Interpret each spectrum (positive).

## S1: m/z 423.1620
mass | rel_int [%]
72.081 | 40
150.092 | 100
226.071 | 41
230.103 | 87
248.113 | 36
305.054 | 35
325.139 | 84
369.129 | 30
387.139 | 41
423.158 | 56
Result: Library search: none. Formula candidates: C16H27N2O11+ 0.70. Top candidate: [M+H]+ of C16H26N2O11. If C16H27N2O11+: peaks explained: 387.139 C16H23N2O9+, 369.129 C16H21N2O8+, 325.139 C15H21N2O6+, 248.113 C10H18NO6+, 230.103 C10H16NO5+, 226.071 C10H12NO5+, 150.092 C9H12NO+, 72.081 C4H10N+. Elutes at 2.3 min.

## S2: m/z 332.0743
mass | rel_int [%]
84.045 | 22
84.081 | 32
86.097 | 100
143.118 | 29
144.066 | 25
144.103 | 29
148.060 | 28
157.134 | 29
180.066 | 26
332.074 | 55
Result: Likely formula C9H18NO10P ([M+H]+, ion C9H19NO10P+). This scan alone may not settle the call. Confidence 0.92. Elutes at 3.6 min.
Annotated peaks: 84.045 = C4H6NO+ | 84.081 = C5H10N+ | 86.097 = C5H12N+ | 144.066 = C6H10NO3+ (loss of C3H9O7P) | 144.103 = C7H14NO2+ (loss of C2H5O8P) | 148.060 = C5H10NO4+ (loss of C4H9O6P) | 180.066 = C9H10NO3+ (loss of H9O7P) | 332.074 = precursor

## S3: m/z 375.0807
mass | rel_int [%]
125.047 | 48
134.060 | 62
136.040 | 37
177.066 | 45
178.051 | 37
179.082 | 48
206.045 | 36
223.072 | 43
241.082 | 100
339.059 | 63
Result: Likely formula C10H19N2O11P ([M+H]+, ion C10H20N2O11P+). Confidence 0.78. Elutes at 3.7 min.
Annotated peaks: 134.060 = C8H8NO+ | 136.040 = C7H6NO2+ | 177.066 = C9H9N2O2+ (loss of CH11O9P) | 178.051 = C9H8NO3+ (loss of CH12NO8P) | 179.082 = C9H11N2O2+ (loss of CH9O9P) | 206.045 = C10H8NO4+ (loss of H12NO7P) | 339.059 = C10H16N2O9P+ (loss of 2 H2O)
Possible structures for C10H19N2O11P [M+H]+ (probability): NC(=O)CC(NCC(=O)C(O)C(O)C(O)COP(=O)(O)O)C(=O)O (in silico), p=0.15 | not listed, p=0.85

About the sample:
Organism listed for the study: Solanum lycopersicum
Instrument: Q Exactive
This injection: method: Scherzo column, positive ESI, Q Exactive; extract: methanol-water (1:1)
Data set: Tomato Endophyte Positive Mode
